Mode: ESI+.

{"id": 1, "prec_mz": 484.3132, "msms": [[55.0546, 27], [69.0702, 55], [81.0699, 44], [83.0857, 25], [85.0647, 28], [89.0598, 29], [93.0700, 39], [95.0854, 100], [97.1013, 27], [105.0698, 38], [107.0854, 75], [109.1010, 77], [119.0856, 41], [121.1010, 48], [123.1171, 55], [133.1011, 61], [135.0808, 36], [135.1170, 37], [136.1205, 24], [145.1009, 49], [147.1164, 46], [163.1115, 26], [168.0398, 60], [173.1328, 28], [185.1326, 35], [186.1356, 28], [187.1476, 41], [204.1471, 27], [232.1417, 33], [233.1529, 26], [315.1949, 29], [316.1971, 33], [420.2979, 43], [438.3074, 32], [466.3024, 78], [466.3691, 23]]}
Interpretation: Mass differences fit H2O to 466.3024, CH2O2 to 438.3074, CH2O2 + H2O to 420.2979. Tentative formulas, best first: C23H42N5O6+ (100% of fragment height). Top candidate: [M+H]+ of C23H41N5O6. If C23H42N5O6+: assigned ions: 466.3024 C23H40N5O5+, 438.3074 C22H40N5O4+, 420.2979 C22H38N5O3+, 316.1971 C13H26N5O4+, 315.1949 C20H27O3+, 233.1529 C15H21O2+, 187.1476 C14H19+, 186.1356 C7H16N5O+, 185.1326 C14H17+, 168.0398 C6H6N3O3+, 163.1115 C11H15O+, 135.0808 C9H11O+, 119.0856 C9H11+, 109.1010 C8H13+, 107.0854 C8H11+, 105.0698 C8H9+, 97.1013 C7H13+, 95.0854 C7H11+, 93.0700 C7H9+, 85.0647 C5H9O+, 83.0857 C6H11+, 81.0699 C6H9+, 69.0702 C5H9+, 55.0546 C4H7+. tR 6.3 min.

{"id": 2, "prec_mz": 351.0837, "charge": "1+", "msms": [[55.0547, 10, "C4H7+"], [67.0545, 16, "C5H7+"], [69.0702, 11, "C5H9+"], [71.0858, 11], [79.0543, 8, "C6H7+"], [81.0700, 22, "C6H9+"], [83.0492, 10, "C5H7O+"], [93.0699, 27, "C7H9+"], [95.0491, 11, "C6H7O+"], [95.0857, 21, "C7H11+"], [105.0700, 12, "C8H9+"], [107.0852, 22, "C8H11+"], [109.0643, 8, "C7H9O+"], [109.1015, 23], [119.0856, 12, "C9H11+"], [121.1011, 15], [123.0051, 8, "C4H4NaO3+"], [123.0805, 9, "C8H11O+"], [125.0957, 11], [133.1011, 16], [135.1168, 11], [137.0598, 25, "C8H9O2+"], [145.1015, 10], [147.1172, 8], [149.1328, 8], [151.1120, 12], [153.0183, 11, "C7H5O4+"], [159.1167, 9], [161.1323, 16], [171.1159, 8], [173.1320, 8], [179.1428, 8], [241.1945, 8], [277.2161, 24], [336.0598, 8, "C17H13NaO6+•"], [351.0843, 100, "C18H16NaO6+ (precursor)"]]}
Interpretation: Best ion formula, uncertain: C18H16NaO6+. tR 6.3 min.

{"id": 3, "prec_mz": 647.3802, "charge": "1+", "msms": [[70.0654, 83, "C4H8N+"], [86.0965, 11, "C5H12N+"], [93.0701, 6, "C7H9+"], [97.1012, 11, "C7H13+"], [107.0852, 5, "C8H11+"], [115.0866, 4, "C5H11N2O+"], [120.0807, 79, "C8H10N+"], [125.0960, 37, "C8H13O+"], [142.1229, 6, "C8H16NO+"], [147.0806, 4], [149.1322, 6, "C11H17+"], [172.1117, 15, "C12H14N+"], [191.1426, 4, "C13H19O+"], [217.1335, 100, "C13H17N2O+"], [234.1492, 3], [244.1693, 22, "C16H22NO+"], [245.1284, 99, "C14H17N2O2+"], [262.1801, 21, "C16H24NO2+"], [272.1646, 6, "C17H22NO2+"], [279.1711, 6, "C15H23N2O3+"], [290.1736, 11, "C15H22N4O2+•"], [330.2155, 7], [358.2119, 30, "C20H28N3O3+"], [376.2229, 9, "C20H30N3O4+"], [387.2274, 5, "C22H31N2O4+"]]}
Interpretation: Best ion formula, uncertain: C37H51N4O6+. tR 6.4 min.

{"id": 4, "prec_mz": 794.5168, "charge": "1+", "msms": [[70.0654, 20, "C4H8N+"], [72.0446, 5, "C3H6NO+"], [100.1120, 19, "C6H14N+"], [105.0699, 6, "C8H9+"], [124.1123, 3], [128.1069, 62, "C7H14NO+"], [134.0963, 30, "C9H12N+"], [156.1019, 62, "C8H14NO2+"], [162.0913, 100, "C10H12NO+"], [169.1337, 4], [190.0861, 64, "C11H12NO2+"], [197.1281, 7, "C10H17N2O2+"], [197.1650, 6, "C11H21N2O+"], [211.1444, 4], [225.1600, 10, "C12H21N2O2+"], [227.1758, 5, "C12H23N2O2+"], [233.1647, 4], [259.1441, 8, "C15H19N2O2+"], [261.1599, 4, "C15H21N2O2+"], [324.2281, 8, "C17H30N3O3+"], [358.2119, 8, "C20H28N3O3+"], [372.2280, 5, "C21H30N3O3+"], [437.3114, 7, "C23H41N4O4+"]]}
Interpretation: Best ion formula, uncertain: C43H68N7O7+. Class: Carboxylic acids and derivatives. tR 6.5 min.

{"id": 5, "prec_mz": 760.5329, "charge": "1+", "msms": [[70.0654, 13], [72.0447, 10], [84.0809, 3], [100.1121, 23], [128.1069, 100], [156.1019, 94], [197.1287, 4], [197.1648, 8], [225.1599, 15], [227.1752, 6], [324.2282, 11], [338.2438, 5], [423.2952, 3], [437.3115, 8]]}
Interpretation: Small ions: 156.1019 C8H14NO2+, 128.1069 C7H14NO+, 100.1121 C6H14N+, 72.0447 C3H6NO+, 70.0654 C4H8N+. tR 6.5 min.

{"id": 6, "prec_mz": 481.3286, "charge": "1+", "msms": [[55.0548, 4], [57.0339, 6, "C3H5O+"], [57.0703, 8, "C4H9+"], [67.0545, 4, "C5H7+"], [69.0702, 7, "C5H9+"], [71.0858, 5, "C5H11+"], [81.0701, 11, "C6H9+"], [83.0857, 10, "C6H11+"], [85.1012, 3], [95.0855, 16, "C7H11+"], [97.1012, 11, "C7H13+"], [98.9842, 42, "H4O4P+"], [109.1013, 9, "C8H13+"], [111.1169, 4], [123.1168, 5], [155.0103, 100, "C3H8O5P+"], [173.0210, 12, "C3H10O6P+"], [229.0471, 13, "C6H14O7P+"], [327.2893, 30, "C20H39O3+"], [481.3311, 85, "C24H50O7P+ (precursor)"]]}
Interpretation: A weak lead: LPA 21:0, C24H49O7P, [M+H]+. tR 6.5 min.

{"id": 7, "prec_mz": 597.3391, "charge": "1+", "msms": [[55.0548, 4], [57.0340, 4], [57.0704, 11, "C4H9+"], [67.0545, 7, "C5H7+"], [69.0702, 10, "C5H9+"], [71.0859, 9, "C5H11+"], [81.0337, 4, "C5H5O+"], [81.0701, 14, "C6H9+"], [83.0857, 11, "C6H11+"], [85.1013, 6, "C6H13+"], [95.0856, 19, "C7H11+"], [97.1012, 13, "C7H13+"], [98.9842, 31, "H4O4P+"], [109.0285, 5, "C6H5O2+"], [109.1012, 14, "C8H13+"], [111.1168, 8, "C8H15+"], [123.1167, 7], [137.1324, 3], [155.0104, 100, "C3H8O5P+"], [317.0629, 5, "C9H18O10P+"], [355.3207, 59, "C22H43O3+"]]}
Interpretation: A weak lead: LPI 19:0, C28H55O12P, [M+H-H2O]+. tR 6.7 min.

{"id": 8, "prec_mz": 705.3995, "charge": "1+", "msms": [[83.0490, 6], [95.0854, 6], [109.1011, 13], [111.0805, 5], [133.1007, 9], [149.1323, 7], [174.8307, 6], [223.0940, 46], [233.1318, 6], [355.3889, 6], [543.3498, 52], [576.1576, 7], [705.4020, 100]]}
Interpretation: Small ions: 149.1323 C11H17+, 111.0805 C7H11O+, 109.1011 C8H13+, 95.0854 C7H11+, 83.0490 C5H7O+. tR 6.8 min.

{"id": 9, "prec_mz": 516.3062, "charge": "1+", "msms": [[55.0184, 8, "C3H3O+"], [55.0548, 14, "C4H7+"], [67.0546, 7, "C5H7+"], [69.0702, 18, "C5H9+"], [71.0859, 4], [79.0545, 4, "C6H7+"], [81.0703, 10, "C6H9+"], [83.0492, 5, "C5H7O+"], [83.0856, 20, "C6H11+"], [84.0809, 100, "C5H10N+"], [93.0700, 9, "C7H9+"], [95.0855, 13, "C7H11+"], [97.0648, 4], [97.1014, 20, "C7H13+"], [107.0853, 9, "C8H11+"], [109.1013, 7, "C8H13+"], [121.0285, 9, "C7H5O2+"], [121.1013, 11], [123.1165, 5], [129.1022, 7, "C6H13N2O+"], [135.1170, 6], [142.0863, 5, "C7H12NO2+"], [147.1160, 4], [159.1143, 7], [162.0549, 7, "C9H8NO2+"], [181.1586, 8, "C12H21O+"], [207.0761, 6, "C10H11N2O3+"], [208.0602, 10, "C10H10NO4+"], [216.1349, 6, "C9H18N3O3+"], [264.2319, 23, "C17H30NO+"], [318.1474, 12], [319.1318, 5], [336.1554, 36, "C16H22N3O5+"], [456.3555, 4], [498.3602, 7], [516.3079, 56, "C28H42N3O6+ (precursor)"]]}
Interpretation: Best ion formula, uncertain: C28H42N3O6+. tR 6.9 min.

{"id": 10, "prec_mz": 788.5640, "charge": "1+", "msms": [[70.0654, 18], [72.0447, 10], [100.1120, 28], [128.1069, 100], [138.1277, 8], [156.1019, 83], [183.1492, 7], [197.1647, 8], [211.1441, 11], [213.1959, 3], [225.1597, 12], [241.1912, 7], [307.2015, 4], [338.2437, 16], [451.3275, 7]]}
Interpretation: Small ions: 156.1019 C8H14NO2+, 138.1277 C9H16N+, 128.1069 C7H14NO+, 100.1120 C6H14N+, 72.0447 C3H6NO+, 70.0654 C4H8N+. Possible markers: 70.0654 (proline immonium). tR 6.9 min.

{"id": 11, "prec_mz": 572.4072, "charge": "1+", "msms": [[60.0812, 5, "C3H10N+"], [86.0965, 26, "C5H12N+"], [104.1069, 13, "C5H14NO+"], [124.9998, 12, "C2H6O4P+"], [184.0732, 100, "C5H15NO4P+"], [572.4070, 8, "C31H59NO6P+ (precursor)"]]}
Interpretation: A weak lead: LPC 23:2 or its isomer PC O-23:2, C31H60NO7P, [M+H-H2O]+. tR 7.2 min.

{"id": 12, "prec_mz": 594.3894, "charge": "1+", "msms": [[86.0965, 34, "C5H12N+"], [146.9817, 100, "C2H5NaO4P+"], [206.0552, 38, "C5H14NNaO4P+"], [411.3217, 5], [535.3154, 48, "C28H49NaO6P+"], [594.3865, 9, "C31H58NNaO6P+ (precursor)"]]}
Interpretation: Likely formula C31H58NO6P ([M+Na]+, ion C31H58NNaO6P+). tR 7.2 min.

{"id": 13, "prec_mz": 722.4458, "charge": "1+", "msms": [[91.8645, 7], [118.0042, 6], [125.0956, 7, "C8H13O+"], [229.8175, 7], [292.1886, 23, "C15H27NNaO3+"], [330.4087, 6], [345.2515, 31, "C19H34N2NaO2+"], [372.2617, 7], [391.2558, 78], [458.3352, 25, "C25H45N3NaO3+"], [504.3419, 70], [529.3708, 16, "C28H50N4NaO4+"], [575.3777, 64, "C29H52N4NaO6+"], [722.4449, 100, "C38H61N5NaO7+ (precursor)"]]}
Interpretation: [M+Na]+ of C38H61N5O7; probably Scopularide b, CCCCCCCCC(C)C1CC(=O)NCC(=O)NC(C(C)C)C(=O)NC(CC(C)C)C(=O)NC(C)C(=O)NC(Cc2ccccc2)C(=O)O1 or a near isomer. Class: Peptidomimetics. tR 7.3 min.
Chance of each structure for C38H61N5O7 [M+Na]+: Scopularide b, CCCCCCCCC(C)C1CC(=O)NCC(=O)NC(C(C)C)C(=O)NC(CC(C)C)C(=O)NC(C)C(=O)NC(Cc2ccccc2)C(=O)O1, p=0.44 | CCCCCCCC(C)C1CC(=O)NCC(=O)NC(CC(C)C)C(=O)NC(CC(C)C)C(=O)NC(C)C(=O)NC(Cc2ccccc2)C(=O)O1 (in silico), p=0.03 | not listed, p=0.53

{"id": 14, "prec_mz": 421.3101, "msms": [[57.0703, 31, "C4H9+"], [67.0546, 17, "C5H7+"], [69.0702, 36, "C5H9+"], [71.0858, 23, "C5H11+"], [81.0700, 50, "C6H9+"], [83.0857, 34, "C6H11+"], [93.0698, 23, "C7H9+"], [95.0855, 83, "C7H11+"], [97.1012, 22, "C7H13+"], [98.9841, 30], [105.0699, 20, "C8H9+"], [107.0855, 54, "C8H11+"], [109.1012, 71, "C8H13+"], [119.0855, 40, "C9H11+"], [121.1012, 46], [123.1167, 33], [133.1012, 43], [135.1167, 38], [145.1012, 34], [147.1168, 32], [149.1323, 19, "C11H17+"], [155.0103, 100], [157.1012, 20, "C12H13+"], [159.1168, 41], [161.1324, 29], [171.1167, 29, "C13H15+"], [173.1324, 33], [175.1484, 24, "C13H19+"], [185.1325, 26, "C14H17+"], [187.1480, 38, "C14H19+"], [189.1637, 22, "C14H21+"], [197.1320, 18, "C15H17+"], [199.1478, 21, "C15H19+"], [201.1635, 31, "C15H21+"], [215.1792, 25, "C16H23+"], [421.3046, 27]]}
Interpretation: Composition C29H41O2+; not identified further. tR 7.4 min.

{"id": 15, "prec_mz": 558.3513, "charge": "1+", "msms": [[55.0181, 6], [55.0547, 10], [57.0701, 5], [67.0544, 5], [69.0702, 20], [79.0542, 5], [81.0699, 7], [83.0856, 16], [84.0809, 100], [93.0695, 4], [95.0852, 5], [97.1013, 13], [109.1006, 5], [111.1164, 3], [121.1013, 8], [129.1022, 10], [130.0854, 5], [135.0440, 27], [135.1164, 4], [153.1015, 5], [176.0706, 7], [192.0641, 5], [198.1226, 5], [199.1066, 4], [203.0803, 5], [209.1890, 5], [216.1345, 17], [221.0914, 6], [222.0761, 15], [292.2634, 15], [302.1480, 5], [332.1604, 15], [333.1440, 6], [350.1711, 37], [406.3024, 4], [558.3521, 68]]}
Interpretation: Small ions: 129.1022 C6H13N2O+, 97.1013 C7H13+, 95.0852 C7H11+, 84.0809 C5H10N+, 83.0856 C6H11+, 81.0699 C6H9+, 69.0702 C5H9+, 57.0701 C4H9+, 55.0547 C4H7+, 55.0181 C3H3O+. Possible markers: 84.0809 (lysine or pipecolate immonium). tR 7.6 min.

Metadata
Source given for the study: environmental samples
Instrument: Q Exactive
Study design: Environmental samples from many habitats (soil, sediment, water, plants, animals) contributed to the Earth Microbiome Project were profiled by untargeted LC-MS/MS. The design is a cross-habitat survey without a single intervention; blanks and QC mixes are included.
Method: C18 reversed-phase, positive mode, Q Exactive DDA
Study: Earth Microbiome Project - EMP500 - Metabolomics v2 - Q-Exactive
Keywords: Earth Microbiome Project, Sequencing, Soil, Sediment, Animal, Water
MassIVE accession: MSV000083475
